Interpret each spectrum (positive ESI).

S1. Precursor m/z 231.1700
81.056,65
85.028,72 [C4H5O2+]
86.096,999 [C5H12N+]
87.097,138
96.084,76
98.022,83
100.021,77
105.936,64
114.037,153
119.001,64
126.115,67
130.101,65
134.042,83
154.014,86
161.943,69
163.050,86
169.922,84
170.015,88
180.067,64
181.106,79
211.138,86
212.105,105
ID: C11H23N2O3+; most likely C11H22N2O3 as [M+H]+. No structure assigned. Likely class: Carboxylic acids and derivatives. Retention time: 1.6 min.

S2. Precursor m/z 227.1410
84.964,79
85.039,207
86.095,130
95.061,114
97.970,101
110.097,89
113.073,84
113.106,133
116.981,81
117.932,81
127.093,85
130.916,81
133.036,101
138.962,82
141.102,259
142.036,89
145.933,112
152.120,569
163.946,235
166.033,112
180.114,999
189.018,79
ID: Fragments with one fitting formula: 110.097 C7H12N+. Formula: undetermined. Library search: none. Retention time: 1.6 min.

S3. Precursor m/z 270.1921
84.044,123 [C4H6NO+]
86.097,125 [C5H12N+]
98.060,433 [C5H8NO+]
116.070,467 [C5H10NO2+]
129.103,200 [C6H13N2O+]
138.128,154 [C9H16N+]
141.102,120 [C7H13N2O+]
142.108,70
143.983,70
156.076,70 [C6H10N3O2+]
166.124,154
182.169,69
183.149,461 [C10H19N2O+ (loss of C2H5N3O)]
210.162,78
211.144,999 [C11H19N2O2+ (loss of CH5N3)]
212.157,96
225.168,74
226.132,75
235.046,90
242.090,69
245.949,71
253.087,74
ID: C12H24N5O2+; most likely C12H23N5O2 as [M+H]+. No structure assigned. Retention time: 1.7 min.
Possible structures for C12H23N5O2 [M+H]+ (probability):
  0.39 cyclo(L-Leu-Arg), CC(C)CC1NC(=O)C(CCCNC(=N)N)NC1=O
  0.06 CCC(C)C1NC(=O)C(CCCNC(=N)N)NC1=O (in silico)
  0.55 something else

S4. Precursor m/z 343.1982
86.096,995 [C5H12N+]
87.054,187 [C3H7N2O+]
96.045,187 [C5H6NO+]
114.092,133 [C6H12NO+]
116.069,756
125.071,312 [C6H9N2O+]
152.057,164
171.081,231 [C12H11O+]
183.111,649
186.115,598 [C12H14N2+•]
189.099,137
196.060,999 [C9H10NO4+]
197.063,223
200.138,198
211.114,146
213.087,142 [C9H13N2O4+]
214.052,198
221.043,129
230.113,202 [C9H16N3O4+]
266.104,185
299.184,181 [C14H25N3O4+•]
314.948,129
ID: Best ion formula, uncertain: C15H27N4O5+. Retention time: 1.8 min.
Possible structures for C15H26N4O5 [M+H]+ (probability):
  0.22 Leu-Asn-Pro, CC(C)CC(N)C(=O)NC(CC(N)=O)C(=O)N1CCCC1C(=O)O
  0.12 Ile-Asn-Pro, CCC(C)C(N)C(=O)NC(CC(N)=O)C(=O)N1CCCC1C(=O)O
  0.04 Asn-Ile-Pro, CCC(C)C(NC(=O)C(N)CC(N)=O)C(=O)N1CCCC1C(=O)O
  0.62 something else

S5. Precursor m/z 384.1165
84.045,87 [C4H6NO+]
120.998,94
136.061,207 [C4H10NO4+]
139.019,101
139.085,97
162.073,149
169.132,85
181.094,108 [C4H13N4O4+]
206.067,246
211.143,106
234.061,154
237.075,90
252.074,999 [C9H10N5O4+]
254.083,85
255.141,166
259.134,94
283.177,96
286.104,201 [C11H16N3O6+ (loss of C3H2N2O2)]
286.152,87
303.011,92
306.989,87
313.860,92
ID: Tentatively S-N6-succinyladenosine, O=C(O)CC(Nc1ncnc2c1ncn2C1OC(CO)C(O)C1O)C(=O)O or a related isomer (C14H17N5O8, [M+H]+). Retention time: 1.8 min.
Possible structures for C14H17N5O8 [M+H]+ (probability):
  0.45 S-N6-succinyladenosine, O=C(O)CC(Nc1ncnc2c1ncn2C1OC(CO)C(O)C1O)C(=O)O
  0.55 something else

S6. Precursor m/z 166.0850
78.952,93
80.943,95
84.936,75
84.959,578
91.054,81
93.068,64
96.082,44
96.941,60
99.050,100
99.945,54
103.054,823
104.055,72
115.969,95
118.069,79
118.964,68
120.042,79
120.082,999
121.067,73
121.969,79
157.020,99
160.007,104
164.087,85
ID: Fragments with one fitting formula: 103.054 C8H7+, 91.054 C7H7+. Formula: undetermined. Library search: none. Retention time: 1.9 min.

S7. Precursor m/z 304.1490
86.059,256 [C4H8NO+]
86.097,999 [C5H12N+]
98.028,82
111.992,62
113.060,67 [C6H9O2+]
116.070,67 [C5H10NO2+]
121.047,65
128.106,75 [C7H14NO+]
132.066,768 [C5H10NO3+]
132.102,234 [C6H14NO2+]
134.044,121 [C4H8NO4+]
141.102,67 [C7H13N2O+]
143.118,883 [C7H15N2O+]
144.125,113
161.082,109 [C7H13O4+]
169.108,77
172.859,64
184.003,157
186.019,93
215.977,135
240.281,64
243.093,71
ID: Best ion formula, uncertain: C12H22N3O6+. This scan alone may not settle the call. Retention time: 1.9 min.
Possible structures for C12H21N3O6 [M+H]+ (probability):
  0.15 Gly-Asp-Leu, CC(C)CC(NC(=O)C(CC(=O)O)NC(=O)CN)C(=O)O
  0.12 Asp-Gly-Leu, CC(C)CC(NC(=O)CNC(=O)C(N)CC(=O)O)C(=O)O
  0.08 Gly-Asp-Ile, CCC(C)C(NC(=O)C(CC(=O)O)NC(=O)CN)C(=O)O
  0.07 Asp-Gly-Ile, CCC(C)C(NC(=O)CNC(=O)C(N)CC(=O)O)C(=O)O
  0.58 something else

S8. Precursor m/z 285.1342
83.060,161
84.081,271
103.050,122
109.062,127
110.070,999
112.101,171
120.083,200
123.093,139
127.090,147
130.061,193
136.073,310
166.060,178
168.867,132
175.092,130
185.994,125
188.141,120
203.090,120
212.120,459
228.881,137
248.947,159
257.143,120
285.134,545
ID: Best ion formula, uncertain: C15H17N4O2+. Retention time: 1.9 min.

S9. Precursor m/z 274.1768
86.096,71 [C5H12N+]
93.057,71
98.021,72
115.084,88
116.069,208
118.086,92 [C5H12NO2+]
128.111,95
129.103,999 [C6H13N2O+]
140.074,74
148.032,95
160.041,99
167.045,132
167.147,85
190.958,125
213.155,238
231.123,92
234.953,79
242.074,99
256.115,72
257.140,102
266.031,74
271.184,86
ID: C12H24N3O4+; most likely C12H23N3O4 as [M+H]+. No structure assigned. This scan alone may not settle the call. Retention time: 1.9 min.
Possible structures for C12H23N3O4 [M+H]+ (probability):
  0.15 Gly-Val-Val, CC(C)C(NC(=O)C(NC(=O)CN)C(C)C)C(=O)O
  0.85 something else

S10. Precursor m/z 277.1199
77.034,37
84.082,41
86.059,73 [C4H8NO+]
96.081,42 [C6H10N+]
103.055,71
105.072,57
107.051,118
110.073,52
114.055,39
120.081,999 [C8H10N+]
121.084,132
129.101,47 [C6H13N2O+]
132.065,315 [C5H10NO3+]
136.076,140 [C8H10NO+]
151.052,37
172.951,40
179.087,41
183.913,95
198.114,37
225.992,44
245.899,50
255.113,50
ID: C14H17N2O4+; most likely C14H16N2O4 as [M+H]+. No structure assigned. This scan alone may not settle the call. Retention time: 1.9 min.

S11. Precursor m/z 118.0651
89.041,252
90.045,99
91.054,999 [C7H7+ (loss of HCN)]
92.057,168
92.943,46
102.925,39
115.053,163
118.065,289 [C8H8N+ precursor]
ID: Ion formula C8H8N+; adduct and structure open. This scan alone may not settle the call. Retention time: 2.1 min.

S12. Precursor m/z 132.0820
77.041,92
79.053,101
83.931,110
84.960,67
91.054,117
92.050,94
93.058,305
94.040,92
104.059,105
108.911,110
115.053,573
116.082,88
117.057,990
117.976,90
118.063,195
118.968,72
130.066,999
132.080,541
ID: Fragments with one fitting formula: 92.050 C6H6N+, 91.054 C7H7+. Formula: undetermined. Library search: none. Retention time: 2.1 min.

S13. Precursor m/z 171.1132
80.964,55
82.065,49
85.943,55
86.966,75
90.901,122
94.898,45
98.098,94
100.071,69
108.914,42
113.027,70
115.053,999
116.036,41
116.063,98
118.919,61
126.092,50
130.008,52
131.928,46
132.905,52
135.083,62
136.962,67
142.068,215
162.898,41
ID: Best ion formula, uncertain: C8H15N2O2+. Much of the strong signal is not assigned to this ion. Retention time: 2.1 min.

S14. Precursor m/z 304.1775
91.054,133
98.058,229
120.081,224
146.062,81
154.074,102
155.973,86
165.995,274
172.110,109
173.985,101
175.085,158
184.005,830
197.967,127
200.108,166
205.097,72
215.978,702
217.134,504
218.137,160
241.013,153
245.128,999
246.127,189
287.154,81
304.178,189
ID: C15H22N5O2+; most likely C15H21N5O2 as [M+H]+. No structure assigned. Retention time: 2.1 min.

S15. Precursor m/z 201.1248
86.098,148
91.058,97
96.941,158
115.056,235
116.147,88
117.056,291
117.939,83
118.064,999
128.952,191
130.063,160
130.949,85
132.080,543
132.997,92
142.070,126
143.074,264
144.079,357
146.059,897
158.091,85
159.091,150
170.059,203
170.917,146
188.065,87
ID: Best ion formula, uncertain: C9H17N2O3+. This scan alone may not settle the call. Much of the strong signal is not assigned to this ion. Retention time: 2.1 min.

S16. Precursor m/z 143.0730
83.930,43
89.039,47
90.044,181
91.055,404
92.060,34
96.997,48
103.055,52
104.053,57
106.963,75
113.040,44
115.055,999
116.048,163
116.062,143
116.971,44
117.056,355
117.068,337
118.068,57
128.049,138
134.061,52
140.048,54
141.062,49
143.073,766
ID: Neutral losses: HCN to 116.062. Fragments with one fitting formula: 128.049 C9H6N+, 91.055 C7H7+. Possible markers: 91.055 (benzyl or tropylium). Formula: undetermined. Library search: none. Retention time: 2.1 min.

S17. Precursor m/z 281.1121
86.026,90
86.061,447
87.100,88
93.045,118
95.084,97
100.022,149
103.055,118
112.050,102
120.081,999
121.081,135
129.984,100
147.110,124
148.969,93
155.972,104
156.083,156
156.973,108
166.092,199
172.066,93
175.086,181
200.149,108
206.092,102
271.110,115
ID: Ion formula C13H17N2O5+; adduct and structure open. This scan alone may not settle the call. Retention time: 2.1 min.

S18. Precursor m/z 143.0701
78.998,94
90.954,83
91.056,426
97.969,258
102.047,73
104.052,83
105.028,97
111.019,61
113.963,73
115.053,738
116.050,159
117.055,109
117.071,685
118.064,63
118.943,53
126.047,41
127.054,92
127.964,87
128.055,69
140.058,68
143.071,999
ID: Fragments with one fitting formula: 117.055 C5H9O3+. Formula: undetermined. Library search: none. Retention time: 2.2 min.

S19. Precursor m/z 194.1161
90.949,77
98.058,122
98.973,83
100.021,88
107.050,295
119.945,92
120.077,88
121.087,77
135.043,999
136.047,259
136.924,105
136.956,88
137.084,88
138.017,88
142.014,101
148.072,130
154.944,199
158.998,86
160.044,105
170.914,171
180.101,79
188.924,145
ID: Neutral losses: C3H9N to 135.043. Fragments with one fitting formula: 121.087 C5H13O3+. Formula: undetermined. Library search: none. Retention time: 2.2 min.

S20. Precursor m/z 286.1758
84.081,260 [C5H10N+]
86.097,84 [C5H12N+]
110.068,100
116.072,422
121.081,68
127.087,999 [C6H11N2O+]
139.008,118
141.050,139
145.015,78
155.083,494
159.076,70 [C6H11N2O3+]
167.116,103
169.044,107
173.096,390 [C12H13O+]
183.116,98
183.150,80 [C10H19N2O+]
198.044,70
213.124,99 [C10H17N2O3+ (loss of C3H7NO)]
215.071,71
229.154,434 [C11H21N2O3+ (loss of C2H3NO)]
230.165,76
231.121,139
ID: Best ion formula, uncertain: C13H24N3O4+. Retention time: 2.2 min.
Possible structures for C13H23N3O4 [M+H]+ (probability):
  0.15 CC(C)CC(N)C(=O)NCC(=O)N1CCCC1C(=O)O
  0.11 Gly-Pro-Leu, CC(C)CC(NC(=O)C1CCCN1C(=O)CN)C(=O)O
  0.08 Ile-Gly-Pro, CCC(C)C(N)C(=O)NCC(=O)N1CCCC1C(=O)O
  0.08 Gly-Pro-Ile, CCC(C)C(NC(=O)C1CCCN1C(=O)CN)C(=O)O
  0.58 something else

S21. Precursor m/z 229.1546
84.044,206 [C4H6NO+]
86.097,620 [C5H12N+]
87.100,44
116.071,999 [C5H10NO2+]
117.074,24
ID: Tentatively H-Ile-Pro-OH, CCC(C)C(N)C(=O)N1CCCC1C(=O)O or a related isomer (C11H20N2O3, [M+H]+). Likely class: Carboxylic acids and derivatives. Retention time: 2.2 min.
Possible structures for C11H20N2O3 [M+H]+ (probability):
  0.18 H-Ile-Pro-OH, CCC(C)C(N)C(=O)N1CCCC1C(=O)O
  0.14 Leucylproline, CC(C)CC(N)C(=O)N1CCCC1C(=O)O
  0.68 something else

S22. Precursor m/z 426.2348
84.081,145 [C5H10N+]
86.060,77 [C4H8NO+]
86.096,191 [C5H12N+]
98.061,87
116.070,204 [C5H10NO2+]
120.081,87 [C8H10N+]
126.054,118 [C6H8NO2+]
127.086,710 [C6H11N2O+]
129.101,171 [C6H13N2O+]
155.081,999 [C7H11N2O2+]
156.083,85
169.132,94
173.092,301 [C7H13N2O3+]
183.151,229
211.143,153 [C11H19N2O2+]
217.119,583 [C9H17N2O4+]
226.153,88
236.139,88 [C12H18N3O2+]
254.151,108 [C12H20N3O3+]
260.121,78
314.171,487 [C14H24N3O5+]
315.172,92
ID: Best ion formula, uncertain: C19H32N5O6+. Another ion of the same compound would help confirm this. Retention time: 2.3 min.

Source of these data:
Organism: Parabacteroides merdae
Acquired on: maXis
Material: bacterial culture
Extract: methanol
Time: 72 h anaerobic incubation
Method: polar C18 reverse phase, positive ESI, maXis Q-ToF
Medium: fecal culture medium with bile salts
Strain: Parabacteroides merdae CL03T12C32
Dataset: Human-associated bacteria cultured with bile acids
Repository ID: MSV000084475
